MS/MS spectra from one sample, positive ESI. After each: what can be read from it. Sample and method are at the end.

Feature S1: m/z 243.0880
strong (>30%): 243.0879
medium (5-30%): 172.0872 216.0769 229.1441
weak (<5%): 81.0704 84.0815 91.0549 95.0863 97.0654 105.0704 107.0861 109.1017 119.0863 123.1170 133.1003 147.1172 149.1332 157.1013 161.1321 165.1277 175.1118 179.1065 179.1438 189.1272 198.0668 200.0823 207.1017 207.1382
Tentatively lumichrome, Cc1cc2nc3[nH]c(=O)[nH]c(=O)c3nc2cc1C (C12H10N4O2, [M+H]+). Confidence 0.54. Retention time: 364 s.
Fragment ions: m/z 91.0549 C7H7+ (loss of C5H4N4O2) | m/z 105.0704 C8H9+ (loss of C4H2N4O2) | m/z 119.0863 C9H11+ (loss of C3N4O2) | m/z 172.0872 C10H10N3+ (loss of C2HNO2) | m/z 198.0668 C11H8N3O+ (loss of CH3NO) | m/z 200.0823 C11H10N3O+ (loss of HNCO) | m/z 216.0769 C11H10N3O2+ (loss of HCN) | m/z 243.0879 C12H11N4O2+ (precursor)
Structure candidates for C12H10N4O2 [M+H]+, most likely first: lumichrome, Cc1cc2nc3[nH]c(=O)[nH]c(=O)c3nc2cc1C, p=0.54 | 8,9-dimethyl-1H-pyrimido[5,4-c]cinnoline-2,4-dione, Cc1cc2nnc3c(=O)[nH]c(=O)[nH]c3c2cc1C, p=0.03 | none of these, p=0.43

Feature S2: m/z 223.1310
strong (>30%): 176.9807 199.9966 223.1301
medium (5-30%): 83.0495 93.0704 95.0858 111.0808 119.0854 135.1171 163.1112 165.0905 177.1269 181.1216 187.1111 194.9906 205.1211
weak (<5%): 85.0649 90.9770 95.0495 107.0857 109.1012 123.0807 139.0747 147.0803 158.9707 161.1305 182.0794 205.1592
The ion is C11H20NaO3+. Another ion of the same compound would help confirm this. Retention time: 366 s.

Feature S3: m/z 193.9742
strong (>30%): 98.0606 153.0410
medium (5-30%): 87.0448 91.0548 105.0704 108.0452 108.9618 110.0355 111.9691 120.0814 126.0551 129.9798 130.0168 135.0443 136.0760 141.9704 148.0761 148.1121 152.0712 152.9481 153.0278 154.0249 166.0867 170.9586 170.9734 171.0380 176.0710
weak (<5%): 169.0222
No annotation. Retention time: 367 s.

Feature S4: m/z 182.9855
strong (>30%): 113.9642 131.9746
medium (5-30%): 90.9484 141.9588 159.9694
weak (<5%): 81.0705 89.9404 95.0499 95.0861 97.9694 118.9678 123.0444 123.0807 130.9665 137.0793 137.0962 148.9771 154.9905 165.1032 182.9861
Likely inorganic or metal-containing ion. Confidence 0.80. Retention time: 370 s.

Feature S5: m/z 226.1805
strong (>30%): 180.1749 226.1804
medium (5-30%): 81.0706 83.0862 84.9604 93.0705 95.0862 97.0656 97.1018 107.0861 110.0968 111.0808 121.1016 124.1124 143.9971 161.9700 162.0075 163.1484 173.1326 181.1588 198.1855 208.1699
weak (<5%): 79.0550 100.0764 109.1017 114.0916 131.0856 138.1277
Best ion formula, uncertain: C13H24NO2+. Confidence 0.80. Retention time: 377 s.
Fragment ions: m/z 79.0550 C6H7+ (loss of C7H17NO2) | m/z 81.0706 C6H9+ (loss of C7H15NO2) | m/z 83.0862 C6H11+ (loss of C7H13NO2) | m/z 93.0705 C7H9+ (loss of C6H15NO2) | m/z 95.0862 C7H11+ (loss of C6H13NO2) | m/z 97.0656 C6H9O+ (loss of C7H15NO) | m/z 97.1018 C7H13+ (loss of C6H11NO2) | m/z 100.0764 C5H10NO+ (loss of C8H14O) | m/z 107.0861 C8H11+ (loss of C5H13NO2) | m/z 109.1017 C8H13+ (loss of C5H11NO2) | m/z 110.0968 C7H12N+ (loss of C6H12O2) | m/z 111.0808 C7H11O+ (loss of C6H13NO) | m/z 114.0916 C6H12NO+ (loss of C7H12O) | m/z 121.1016 C9H13+ (loss of C4H11NO2) | m/z 124.1124 C8H14N+ (loss of C5H10O2) | m/z 131.0856 C10H11+ (loss of C3H13NO2) | m/z 138.1277 C9H16N+ (loss of C4H8O2) | m/z 163.1484 C12H19+ (loss of CH5NO2) | m/z 173.1326 C13H17+ (loss of 2 H2O + NH3) | m/z 180.1749 C12H22N+ (loss of CH2O2) | m/z 181.1588 C12H21O+ (loss of CH3NO) | m/z 198.1855 C12H24NO+ (loss of CO) | m/z 208.1699 C13H22NO+ (loss of H2O) | m/z 226.1804 C13H24NO2+ (precursor)

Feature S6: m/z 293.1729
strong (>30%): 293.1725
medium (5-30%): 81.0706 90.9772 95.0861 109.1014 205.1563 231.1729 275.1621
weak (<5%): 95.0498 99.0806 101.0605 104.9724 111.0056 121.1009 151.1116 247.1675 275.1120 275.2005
Ion C15H26NaO4+, likely [M+Na]+ of C15H26O4; structure open. Confidence 0.77. Retention time: 381 s.
Fragment ions: m/z 81.0706 C6H9+ | m/z 95.0498 C6H7O+ (loss of C9H19NaO3) | m/z 95.0861 C7H11+ (loss of C8H15NaO4) | m/z 99.0806 C6H11O+ (loss of C9H15NaO3) | m/z 101.0605 C5H9O2+ (loss of C10H17NaO2) | m/z 109.1014 C8H13+ (loss of C7H13NaO4) | m/z 111.0056 C3H4NaO3+ (loss of C12H22O) | m/z 121.1009 C9H13+ (loss of C6H13NaO4) | m/z 151.1116 C10H15O+ (loss of C5H11NaO3) | m/z 205.1563 C12H22NaO+ (loss of C3H4O3) | m/z 231.1729 C14H24NaO+ (loss of CH2O3) | m/z 247.1675 C14H24NaO2+ (loss of CH2O2) | m/z 275.1621 C15H24NaO3+ (loss of H2O) | m/z 293.1725 C15H26NaO4+ (precursor)

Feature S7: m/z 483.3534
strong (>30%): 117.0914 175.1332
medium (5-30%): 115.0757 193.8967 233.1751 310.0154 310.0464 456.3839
Tentatively PPG (8), CC(O)COC(C)COC(C)COC(C)COC(C)COC(C)COC(C)COC(C)CO (C24H50O9, [M+H]+). Confidence 0.61. Retention time: 390 s.
Fragment ions: m/z 115.0757 C6H11O2+ | m/z 117.0914 C6H13O2+ | m/z 175.1332 C9H19O3+ | m/z 233.1751 C12H25O4+
Structure candidates for C24H50O9 [M+H]+, most likely first: PPG (8), CC(O)COC(C)COC(C)COC(C)COC(C)COC(C)COC(C)COC(C)CO, p=0.61 | CC(O)COC(C)COC(C)COC(C)COCC(C)OCC(C)OCC(C)OCC(C)O, p=0.06 | OCCCOCCCOCCCOCCCOCCCOCCCOCCCOCCCO, p=0.06 | none of these, p=0.27

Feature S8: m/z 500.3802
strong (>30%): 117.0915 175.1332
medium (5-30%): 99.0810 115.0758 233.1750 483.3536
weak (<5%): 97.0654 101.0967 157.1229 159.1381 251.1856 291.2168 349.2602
[M+NH4]+ of C24H50O9, probably PPG (8), CC(O)COC(C)COC(C)COC(C)COC(C)COC(C)COC(C)COC(C)CO. Class: Organooxygen compounds. Confidence 0.77. Retention time: 391 s.
Fragment ions: m/z 99.0810 C6H11O+ | m/z 101.0967 C6H13O+ | m/z 115.0758 C6H11O2+ | m/z 117.0915 C6H13O2+ | m/z 175.1332 C9H19O3+ | m/z 233.1750 C12H25O4+ | m/z 483.3536 C24H51O9+ (loss of NH3)
Structure candidates for C24H50O9 [M+NH4]+, most likely first: PPG (8), CC(O)COC(C)COC(C)COC(C)COC(C)COC(C)COC(C)COC(C)CO, p=0.77 | OCCCOCCCOCCCOCCCOCCCOCCCOCCCOCCCO, p=0.05 | CC(O)COC(C)COC(C)COC(C)COCC(C)OCC(C)OCC(C)OCC(C)O, p=0.04 | none of these, p=0.14

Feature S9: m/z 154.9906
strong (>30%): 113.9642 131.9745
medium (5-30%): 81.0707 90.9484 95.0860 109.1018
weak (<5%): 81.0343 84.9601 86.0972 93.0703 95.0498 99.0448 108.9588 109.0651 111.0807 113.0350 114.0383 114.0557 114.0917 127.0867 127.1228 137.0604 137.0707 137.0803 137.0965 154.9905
Likely iron adduct ion: FeC4H7N2O+. Confidence 0.92. Retention time: 393 s.

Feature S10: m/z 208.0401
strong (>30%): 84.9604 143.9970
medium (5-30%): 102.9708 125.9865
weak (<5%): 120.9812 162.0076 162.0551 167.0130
Likely calcium adduct ion: CaC7H10N3O2+. Confidence 0.80. Retention time: 397 s.

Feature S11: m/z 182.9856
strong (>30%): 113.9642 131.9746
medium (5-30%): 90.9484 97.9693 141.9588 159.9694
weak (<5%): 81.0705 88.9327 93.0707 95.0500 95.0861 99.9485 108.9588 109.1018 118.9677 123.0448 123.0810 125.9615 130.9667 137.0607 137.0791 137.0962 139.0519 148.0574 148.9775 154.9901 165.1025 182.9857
Likely inorganic or metal-containing ion. Confidence 0.80. Retention time: 401 s.

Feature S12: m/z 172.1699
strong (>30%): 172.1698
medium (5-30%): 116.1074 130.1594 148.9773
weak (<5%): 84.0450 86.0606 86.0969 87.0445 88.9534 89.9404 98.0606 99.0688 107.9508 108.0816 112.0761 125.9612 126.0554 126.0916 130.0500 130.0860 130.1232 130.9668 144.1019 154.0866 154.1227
Tentatively N,N-Dibutylacetamide, CCCCN(CCCC)C(C)=O (C10H21NO, [M+H]+). This scan alone may not settle the call. Confidence 0.61. Retention time: 408 s.
Fragment ions: m/z 86.0606 C4H8NO+ (loss of C6H14) | m/z 86.0969 C5H12N+ (loss of C5H10O) | m/z 116.1074 C6H14NO+ (loss of C4H8) | m/z 130.1594 C8H20N+ (loss of C2H2O) | m/z 172.1698 C10H22NO+ (precursor)
Structure candidates for C10H21NO [M+H]+, most likely first: N,N-Dibutylacetamide, CCCCN(CCCC)C(C)=O, p=0.61 | none of these, p=0.39

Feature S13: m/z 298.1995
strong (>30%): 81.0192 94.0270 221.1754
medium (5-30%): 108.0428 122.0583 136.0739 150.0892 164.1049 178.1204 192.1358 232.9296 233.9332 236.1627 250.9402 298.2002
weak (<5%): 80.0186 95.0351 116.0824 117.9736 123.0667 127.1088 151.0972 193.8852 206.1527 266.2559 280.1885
Ranked ion formulas (unconfirmed): C14H29NNaO4+ (77% of fragment height). Retention time: 408 s.

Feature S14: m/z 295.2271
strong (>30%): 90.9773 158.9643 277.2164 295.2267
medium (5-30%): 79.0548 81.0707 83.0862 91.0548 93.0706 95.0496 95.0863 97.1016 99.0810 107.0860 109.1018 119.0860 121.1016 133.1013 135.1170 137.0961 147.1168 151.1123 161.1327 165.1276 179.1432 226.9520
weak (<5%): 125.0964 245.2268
The ion is C18H31O3+. Retention time: 409 s.

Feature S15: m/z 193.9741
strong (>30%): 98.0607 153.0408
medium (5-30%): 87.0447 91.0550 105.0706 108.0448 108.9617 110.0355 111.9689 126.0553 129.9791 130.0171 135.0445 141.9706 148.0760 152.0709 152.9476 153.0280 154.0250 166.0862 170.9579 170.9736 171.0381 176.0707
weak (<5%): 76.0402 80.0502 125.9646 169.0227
Unassigned. Retention time: 409 s.

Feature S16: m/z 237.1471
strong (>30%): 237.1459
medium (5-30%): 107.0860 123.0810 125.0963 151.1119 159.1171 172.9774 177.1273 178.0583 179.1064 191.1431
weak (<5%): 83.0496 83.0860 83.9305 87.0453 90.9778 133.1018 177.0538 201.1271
The ion is C12H22NaO3+. Another ion of the same compound would help confirm this. Retention time: 411 s.

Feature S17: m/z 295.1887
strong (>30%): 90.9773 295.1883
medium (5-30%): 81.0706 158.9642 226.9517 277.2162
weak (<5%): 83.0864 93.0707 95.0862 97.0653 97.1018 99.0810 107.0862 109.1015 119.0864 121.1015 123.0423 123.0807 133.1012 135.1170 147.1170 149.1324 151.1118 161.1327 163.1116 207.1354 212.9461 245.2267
Best ion formula, uncertain: C15H28NaO4+. Retention time: 413 s.

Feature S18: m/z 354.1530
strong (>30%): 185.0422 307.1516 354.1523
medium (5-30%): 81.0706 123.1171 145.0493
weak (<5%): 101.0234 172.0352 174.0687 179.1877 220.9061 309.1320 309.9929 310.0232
Best ion formula, uncertain: C15H25NNaO7+. Confidence 0.51. Retention time: 420 s.
Fragment ions: m/z 81.0706 C6H9+ | m/z 123.1171 C9H15+ | m/z 145.0493 C6H9O4+ | m/z 185.0422 C6H10NaO5+ (loss of C9H15NO2) | m/z 354.1523 C15H25NNaO7+ (precursor)

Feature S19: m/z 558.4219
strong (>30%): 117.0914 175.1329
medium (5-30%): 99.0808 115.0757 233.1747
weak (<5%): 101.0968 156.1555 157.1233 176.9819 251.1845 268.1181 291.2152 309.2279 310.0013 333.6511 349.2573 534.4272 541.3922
Tentatively PPG (9), CC(O)COC(C)COC(C)COC(C)COC(C)COC(C)COC(C)COC(C)COC(C)CO (C27H56O10, [M+NH4]+). Confidence 0.67. Retention time: 420 s.
Fragment ions: m/z 99.0808 C6H11O+ | m/z 115.0757 C6H11O2+ | m/z 117.0914 C6H13O2+ | m/z 175.1329 C9H19O3+ | m/z 233.1747 C12H25O4+
Structure candidates for C27H56O10 [M+NH4]+, most likely first: PPG (9), CC(O)COC(C)COC(C)COC(C)COC(C)COC(C)COC(C)COC(C)COC(C)CO, p=0.67 | none of these, p=0.33

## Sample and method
Organism: Mus musculus
Mass spectrometer: Q Exactive
Preparation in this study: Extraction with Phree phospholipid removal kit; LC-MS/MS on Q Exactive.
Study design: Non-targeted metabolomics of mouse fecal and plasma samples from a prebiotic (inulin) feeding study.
Extract: Phree phospholipid removal kit
Treatment: inulin prebiotic
Project: Plasma and Fecal Samples
Tags: metabolomics, plasma
Accession: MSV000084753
